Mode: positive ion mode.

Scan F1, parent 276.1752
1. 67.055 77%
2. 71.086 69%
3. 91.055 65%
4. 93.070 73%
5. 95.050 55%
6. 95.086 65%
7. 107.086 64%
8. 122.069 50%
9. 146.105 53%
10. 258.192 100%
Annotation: Tentative composition C20H22N+. A better scan would help confirm this. RT = 6.2 min

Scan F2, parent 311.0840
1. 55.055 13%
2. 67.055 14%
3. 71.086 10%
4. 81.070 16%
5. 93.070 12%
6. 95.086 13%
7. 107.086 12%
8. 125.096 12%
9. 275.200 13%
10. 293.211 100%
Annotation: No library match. No formula scored well. By mass alone: 107.086 C8H11+, 95.086 C7H11+, 93.070 C7H9+, 81.070 C6H9+, 71.086 C5H11+, 67.055 C5H7+, 55.055 C4H7+. RT = 6.2 min

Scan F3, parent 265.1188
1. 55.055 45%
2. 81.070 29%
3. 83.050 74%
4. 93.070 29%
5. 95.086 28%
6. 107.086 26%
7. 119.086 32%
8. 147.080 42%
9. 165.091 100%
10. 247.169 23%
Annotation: Tentative composition C13H17N2O4+. Estimated probability 0.60. RT = 6.2 min.
Fragment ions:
- 55.055: C4H7+
- 81.070: C6H9+
- 83.050: C5H7O+
- 93.070: C7H9+
- 95.086: C7H11+
- 107.086: C8H11+
- 119.086: C9H11+
- 147.080: C10H11O+
- 165.091: C10H13O2+

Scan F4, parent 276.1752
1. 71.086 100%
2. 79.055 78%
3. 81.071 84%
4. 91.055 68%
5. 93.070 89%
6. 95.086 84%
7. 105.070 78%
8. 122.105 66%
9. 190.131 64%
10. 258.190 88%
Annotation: The ion is C20H22N+. A better scan would help confirm this. Estimated probability 0.94. RT = 6.2 min.
Fragment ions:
- 71.086: C5H11+
- 79.055: C6H7+
- 81.071: C6H9+
- 91.055: C7H7+
- 93.070: C7H9+
- 95.086: C7H11+
- 105.070: C8H9+

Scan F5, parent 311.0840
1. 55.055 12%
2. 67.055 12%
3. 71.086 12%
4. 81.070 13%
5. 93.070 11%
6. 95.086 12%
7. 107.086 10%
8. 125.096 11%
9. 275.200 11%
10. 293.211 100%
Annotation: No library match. No formula scored well. By mass alone: 107.086 C8H11+, 95.086 C7H11+, 93.070 C7H9+, 81.070 C6H9+, 71.086 C5H11+, 67.055 C5H7+, 55.055 C4H7+. RT = 6.2 min

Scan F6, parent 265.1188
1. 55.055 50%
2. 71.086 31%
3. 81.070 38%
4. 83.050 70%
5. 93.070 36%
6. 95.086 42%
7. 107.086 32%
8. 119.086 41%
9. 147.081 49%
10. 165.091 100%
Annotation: Tentative composition C13H17N2O4+. Estimated probability 0.60. RT = 6.2 min.
Fragment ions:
- 55.055: C4H7+
- 71.086: C5H11+
- 81.070: C6H9+
- 83.050: C5H7O+
- 93.070: C7H9+
- 95.086: C7H11+
- 107.086: C8H11+
- 119.086: C9H11+
- 147.081: C10H11O+
- 165.091: C10H13O2+

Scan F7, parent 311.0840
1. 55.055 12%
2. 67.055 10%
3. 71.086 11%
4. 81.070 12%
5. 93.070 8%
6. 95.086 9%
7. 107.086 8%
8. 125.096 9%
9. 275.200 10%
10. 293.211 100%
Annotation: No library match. No formula scored well. By mass alone: 107.086 C8H11+, 95.086 C7H11+, 93.070 C7H9+, 81.070 C6H9+, 71.086 C5H11+, 67.055 C5H7+, 55.055 C4H7+. RT = 6.2 min

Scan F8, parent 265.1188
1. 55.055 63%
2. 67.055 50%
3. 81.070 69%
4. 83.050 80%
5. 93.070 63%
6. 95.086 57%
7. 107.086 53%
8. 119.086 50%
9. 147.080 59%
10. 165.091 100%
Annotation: Tentative composition C13H17N2O4+. Estimated probability 0.60. RT = 6.2 min.
Fragment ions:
- 55.055: C4H7+
- 67.055: C5H7+
- 81.070: C6H9+
- 83.050: C5H7O+
- 93.070: C7H9+
- 95.086: C7H11+
- 107.086: C8H11+
- 119.086: C9H11+
- 147.080: C10H11O+
- 165.091: C10H13O2+

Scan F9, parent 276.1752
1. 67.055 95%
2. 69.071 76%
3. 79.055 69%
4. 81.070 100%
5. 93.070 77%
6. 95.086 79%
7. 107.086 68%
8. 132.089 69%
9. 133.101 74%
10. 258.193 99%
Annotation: The ion is C20H22N+. A better scan would help confirm this. Estimated probability 0.94. RT = 6.2 min.
Fragment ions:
- 67.055: C5H7+
- 69.071: C5H9+
- 79.055: C6H7+
- 81.070: C6H9+
- 93.070: C7H9+
- 95.086: C7H11+
- 107.086: C8H11+
- 133.101: C10H13+

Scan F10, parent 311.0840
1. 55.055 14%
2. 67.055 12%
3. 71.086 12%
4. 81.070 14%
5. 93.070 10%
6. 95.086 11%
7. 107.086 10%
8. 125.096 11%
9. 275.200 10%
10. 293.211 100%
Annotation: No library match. No formula scored well. By mass alone: 107.086 C8H11+, 95.086 C7H11+, 93.070 C7H9+, 81.070 C6H9+, 71.086 C5H11+, 67.055 C5H7+, 55.055 C4H7+. RT = 6.2 min

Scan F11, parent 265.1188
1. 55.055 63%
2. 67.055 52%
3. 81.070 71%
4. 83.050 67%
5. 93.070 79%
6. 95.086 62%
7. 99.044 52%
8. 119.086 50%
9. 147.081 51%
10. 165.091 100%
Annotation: Tentative composition C13H17N2O4+. Estimated probability 0.60. RT = 6.2 min.
Fragment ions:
- 55.055: C4H7+
- 67.055: C5H7+
- 81.070: C6H9+
- 83.050: C5H7O+
- 93.070: C7H9+
- 95.086: C7H11+
- 99.044: C5H7O2+
- 119.086: C9H11+
- 147.081: C10H11O+
- 165.091: C10H13O2+

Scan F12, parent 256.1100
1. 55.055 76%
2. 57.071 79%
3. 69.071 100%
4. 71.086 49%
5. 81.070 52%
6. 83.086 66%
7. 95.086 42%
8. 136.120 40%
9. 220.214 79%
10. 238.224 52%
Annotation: Tentative composition C13H19ClNO2+. A better scan would help confirm this. Estimated probability 0.75. RT = 6.2 min.
Fragment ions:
- 55.055: C4H7+
- 57.071: C4H9+
- 69.071: C5H9+
- 71.086: C5H11+
- 81.070: C6H9+
- 83.086: C6H11+
- 95.086: C7H11+

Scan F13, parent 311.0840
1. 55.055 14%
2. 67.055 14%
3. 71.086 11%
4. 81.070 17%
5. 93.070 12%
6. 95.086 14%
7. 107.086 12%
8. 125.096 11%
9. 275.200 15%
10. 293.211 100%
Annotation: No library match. No formula scored well. By mass alone: 107.086 C8H11+, 95.086 C7H11+, 93.070 C7H9+, 81.070 C6H9+, 71.086 C5H11+, 67.055 C5H7+, 55.055 C4H7+. RT = 6.2 min

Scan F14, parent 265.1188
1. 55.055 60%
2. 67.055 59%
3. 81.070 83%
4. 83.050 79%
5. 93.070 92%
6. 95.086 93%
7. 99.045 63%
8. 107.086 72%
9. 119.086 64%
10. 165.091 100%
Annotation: The ion is C13H17N2O4+. A better scan would help confirm this. Estimated probability 0.93. RT = 6.2 min.
Fragment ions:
- 55.055: C4H7+
- 67.055: C5H7+
- 81.070: C6H9+
- 83.050: C5H7O+
- 93.070: C7H9+
- 95.086: C7H11+
- 99.045: C5H7O2+
- 107.086: C8H11+
- 119.086: C9H11+
- 165.091: C10H13O2+

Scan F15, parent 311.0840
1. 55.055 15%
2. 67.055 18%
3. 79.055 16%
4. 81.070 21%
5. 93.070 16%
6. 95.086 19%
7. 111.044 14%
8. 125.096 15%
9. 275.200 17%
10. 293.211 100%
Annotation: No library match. No formula scored well. By mass alone: 95.086 C7H11+, 93.070 C7H9+, 81.070 C6H9+, 79.055 C6H7+, 67.055 C5H7+, 55.055 C4H7+. RT = 6.3 min

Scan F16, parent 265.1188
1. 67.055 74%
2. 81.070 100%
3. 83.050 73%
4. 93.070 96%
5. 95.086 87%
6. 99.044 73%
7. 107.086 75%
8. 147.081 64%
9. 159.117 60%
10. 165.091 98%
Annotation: The ion is C13H17N2O4+. A better scan would help confirm this. Estimated probability 0.93. RT = 6.3 min.
Fragment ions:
- 67.055: C5H7+
- 81.070: C6H9+
- 83.050: C5H7O+
- 93.070: C7H9+
- 95.086: C7H11+
- 99.044: C5H7O2+
- 107.086: C8H11+
- 147.081: C10H11O+
- 159.117: C12H15+
- 165.091: C10H13O2+

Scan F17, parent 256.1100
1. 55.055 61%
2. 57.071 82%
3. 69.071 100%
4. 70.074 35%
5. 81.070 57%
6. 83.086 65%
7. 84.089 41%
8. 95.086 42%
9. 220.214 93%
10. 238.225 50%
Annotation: Tentative composition C13H19ClNO2+. A better scan would help confirm this. Estimated probability 0.71. RT = 6.3 min.
Fragment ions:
- 55.055: C4H7+
- 57.071: C4H9+
- 69.071: C5H9+
- 81.070: C6H9+
- 83.086: C6H11+
- 95.086: C7H11+

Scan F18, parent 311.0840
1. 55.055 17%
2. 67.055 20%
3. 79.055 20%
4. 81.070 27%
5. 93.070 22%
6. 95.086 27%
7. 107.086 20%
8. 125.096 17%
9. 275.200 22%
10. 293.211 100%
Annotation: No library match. No formula scored well. By mass alone: 107.086 C8H11+, 95.086 C7H11+, 93.070 C7H9+, 81.070 C6H9+, 79.055 C6H7+, 67.055 C5H7+, 55.055 C4H7+. RT = 6.3 min

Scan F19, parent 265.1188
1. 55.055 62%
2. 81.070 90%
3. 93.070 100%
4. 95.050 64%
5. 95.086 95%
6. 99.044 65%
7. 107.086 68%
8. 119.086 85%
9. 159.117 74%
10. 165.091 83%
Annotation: The ion is C13H17N2O4+. A better scan would help confirm this. Estimated probability 0.93. RT = 6.3 min.
Fragment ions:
- 55.055: C4H7+
- 81.070: C6H9+
- 93.070: C7H9+
- 95.050: C6H7O+
- 95.086: C7H11+
- 99.044: C5H7O2+
- 107.086: C8H11+
- 119.086: C9H11+
- 159.117: C12H15+
- 165.091: C10H13O2+

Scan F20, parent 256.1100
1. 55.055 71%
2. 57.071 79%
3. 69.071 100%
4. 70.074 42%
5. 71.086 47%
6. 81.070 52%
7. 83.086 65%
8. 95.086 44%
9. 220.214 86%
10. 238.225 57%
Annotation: Tentative composition C13H19ClNO2+. A better scan would help confirm this. Estimated probability 0.76. RT = 6.3 min.
Fragment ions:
- 55.055: C4H7+
- 57.071: C4H9+
- 69.071: C5H9+
- 71.086: C5H11+
- 81.070: C6H9+
- 83.086: C6H11+
- 95.086: C7H11+

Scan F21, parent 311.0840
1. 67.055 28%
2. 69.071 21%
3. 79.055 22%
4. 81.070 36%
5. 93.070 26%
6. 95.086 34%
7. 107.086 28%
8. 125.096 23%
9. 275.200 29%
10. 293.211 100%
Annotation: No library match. No formula scored well. By mass alone: 107.086 C8H11+, 95.086 C7H11+, 93.070 C7H9+, 81.070 C6H9+, 79.055 C6H7+, 69.071 C5H9+, 67.055 C5H7+. RT = 6.3 min

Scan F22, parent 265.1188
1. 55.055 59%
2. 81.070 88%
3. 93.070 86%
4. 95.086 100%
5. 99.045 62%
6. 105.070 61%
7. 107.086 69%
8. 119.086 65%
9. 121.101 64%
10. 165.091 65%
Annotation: The ion is C13H17N2O4+. A better scan would help confirm this. Estimated probability 0.93. RT = 6.3 min.
Fragment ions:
- 55.055: C4H7+
- 81.070: C6H9+
- 93.070: C7H9+
- 95.086: C7H11+
- 99.045: C5H7O2+
- 105.070: C8H9+
- 107.086: C8H11+
- 119.086: C9H11+
- 121.101: C9H13+
- 165.091: C10H13O2+

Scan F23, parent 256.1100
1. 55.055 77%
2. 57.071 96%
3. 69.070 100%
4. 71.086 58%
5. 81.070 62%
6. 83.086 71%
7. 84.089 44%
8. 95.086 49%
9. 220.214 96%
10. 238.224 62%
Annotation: Tentative composition C13H19ClNO2+. A better scan would help confirm this. Estimated probability 0.75. RT = 6.3 min.
Fragment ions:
- 55.055: C4H7+
- 57.071: C4H9+
- 69.070: C5H9+
- 71.086: C5H11+
- 81.070: C6H9+
- 83.086: C6H11+
- 95.086: C7H11+

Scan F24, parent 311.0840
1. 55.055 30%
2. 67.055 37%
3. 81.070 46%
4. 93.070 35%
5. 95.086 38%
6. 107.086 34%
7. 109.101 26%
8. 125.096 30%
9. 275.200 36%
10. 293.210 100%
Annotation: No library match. No formula scored well. By mass alone: 109.101 C8H13+, 107.086 C8H11+, 95.086 C7H11+, 93.070 C7H9+, 81.070 C6H9+, 67.055 C5H7+, 55.055 C4H7+. RT = 6.3 min

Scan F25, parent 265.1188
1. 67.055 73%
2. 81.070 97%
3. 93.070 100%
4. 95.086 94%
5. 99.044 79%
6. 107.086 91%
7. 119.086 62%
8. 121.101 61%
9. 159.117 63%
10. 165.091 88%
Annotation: The ion is C13H17N2O4+. A better scan would help confirm this. Estimated probability 0.93. RT = 6.3 min.
Fragment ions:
- 67.055: C5H7+
- 81.070: C6H9+
- 93.070: C7H9+
- 95.086: C7H11+
- 99.044: C5H7O2+
- 107.086: C8H11+
- 119.086: C9H11+
- 121.101: C9H13+
- 159.117: C12H15+
- 165.091: C10H13O2+

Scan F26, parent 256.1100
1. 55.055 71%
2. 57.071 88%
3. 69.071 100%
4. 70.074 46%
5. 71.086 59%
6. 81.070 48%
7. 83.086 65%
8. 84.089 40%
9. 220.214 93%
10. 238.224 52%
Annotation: Tentative composition C13H19ClNO2+. A better scan would help confirm this. Estimated probability 0.76. RT = 6.3 min.
Fragment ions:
- 55.055: C4H7+
- 57.071: C4H9+
- 69.071: C5H9+
- 71.086: C5H11+
- 81.070: C6H9+
- 83.086: C6H11+

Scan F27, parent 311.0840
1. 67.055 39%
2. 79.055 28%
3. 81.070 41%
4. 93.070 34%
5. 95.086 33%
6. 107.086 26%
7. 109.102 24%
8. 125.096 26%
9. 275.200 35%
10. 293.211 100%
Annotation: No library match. No formula scored well. By mass alone: 109.102 C8H13+, 107.086 C8H11+, 95.086 C7H11+, 93.070 C7H9+, 81.070 C6H9+, 79.055 C6H7+, 67.055 C5H7+. RT = 6.3 min

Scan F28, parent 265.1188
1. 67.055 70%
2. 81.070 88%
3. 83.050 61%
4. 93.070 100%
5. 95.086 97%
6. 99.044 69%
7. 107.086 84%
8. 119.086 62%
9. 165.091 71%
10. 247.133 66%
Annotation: The ion is C13H17N2O4+. A better scan would help confirm this. Estimated probability 0.93. RT = 6.3 min.
Fragment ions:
- 67.055: C5H7+
- 81.070: C6H9+
- 83.050: C5H7O+
- 93.070: C7H9+
- 95.086: C7H11+
- 99.044: C5H7O2+
- 107.086: C8H11+
- 119.086: C9H11+
- 165.091: C10H13O2+

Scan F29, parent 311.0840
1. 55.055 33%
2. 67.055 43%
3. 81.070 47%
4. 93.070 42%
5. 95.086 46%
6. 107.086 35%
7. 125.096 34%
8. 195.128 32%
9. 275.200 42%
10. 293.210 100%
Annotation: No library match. No formula scored well. By mass alone: 107.086 C8H11+, 95.086 C7H11+, 93.070 C7H9+, 81.070 C6H9+, 67.055 C5H7+, 55.055 C4H7+. RT = 6.3 min

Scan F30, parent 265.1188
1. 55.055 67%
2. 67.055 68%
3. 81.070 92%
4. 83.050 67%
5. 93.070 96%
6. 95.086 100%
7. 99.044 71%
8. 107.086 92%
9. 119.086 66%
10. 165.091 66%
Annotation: The ion is C13H17N2O4+. A better scan would help confirm this. Estimated probability 0.94. RT = 6.3 min.
Fragment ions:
- 55.055: C4H7+
- 67.055: C5H7+
- 81.070: C6H9+
- 83.050: C5H7O+
- 93.070: C7H9+
- 95.086: C7H11+
- 99.044: C5H7O2+
- 107.086: C8H11+
- 119.086: C9H11+
- 165.091: C10H13O2+

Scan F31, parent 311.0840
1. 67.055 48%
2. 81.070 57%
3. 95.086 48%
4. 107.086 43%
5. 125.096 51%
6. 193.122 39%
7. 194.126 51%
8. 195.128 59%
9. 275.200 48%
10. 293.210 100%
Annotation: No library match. No formula scored well. By mass alone: 107.086 C8H11+, 95.086 C7H11+, 81.070 C6H9+, 67.055 C5H7+. RT = 6.3 min

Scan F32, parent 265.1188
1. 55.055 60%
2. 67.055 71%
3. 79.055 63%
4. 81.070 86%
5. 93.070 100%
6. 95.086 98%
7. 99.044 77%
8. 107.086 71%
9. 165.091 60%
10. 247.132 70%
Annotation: The ion is C13H17N2O4+. A better scan would help confirm this. Estimated probability 0.93. RT = 6.3 min.
Fragment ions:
- 55.055: C4H7+
- 67.055: C5H7+
- 79.055: C6H7+
- 81.070: C6H9+
- 93.070: C7H9+
- 95.086: C7H11+
- 99.044: C5H7O2+
- 107.086: C8H11+
- 165.091: C10H13O2+

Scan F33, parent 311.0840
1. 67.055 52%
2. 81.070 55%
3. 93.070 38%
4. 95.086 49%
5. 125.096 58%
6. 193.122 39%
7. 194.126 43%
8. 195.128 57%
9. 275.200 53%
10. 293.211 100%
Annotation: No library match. No formula scored well. By mass alone: 95.086 C7H11+, 93.070 C7H9+, 81.070 C6H9+, 67.055 C5H7+. RT = 6.3 min

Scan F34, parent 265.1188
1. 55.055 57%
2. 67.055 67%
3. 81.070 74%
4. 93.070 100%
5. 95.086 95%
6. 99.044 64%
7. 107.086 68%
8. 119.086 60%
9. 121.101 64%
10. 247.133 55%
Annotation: The ion is C13H17N2O4+. A better scan would help confirm this. Estimated probability 0.93. RT = 6.3 min.
Fragment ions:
- 55.055: C4H7+
- 67.055: C5H7+
- 81.070: C6H9+
- 93.070: C7H9+
- 95.086: C7H11+
- 99.044: C5H7O2+
- 107.086: C8H11+
- 119.086: C9H11+
- 121.101: C9H13+

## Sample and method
Source given for the study: chemicals
Acquired on: Q Exactive Plus
Study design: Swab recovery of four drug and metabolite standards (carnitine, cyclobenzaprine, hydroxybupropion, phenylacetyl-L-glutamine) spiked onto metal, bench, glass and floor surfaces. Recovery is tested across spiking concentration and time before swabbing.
Dose: 0.001 uM
Setting: Metal surface
Material: hydroxybupropion
Time: 45 min
Title: Swabbing Project Massive Documents data
Keywords: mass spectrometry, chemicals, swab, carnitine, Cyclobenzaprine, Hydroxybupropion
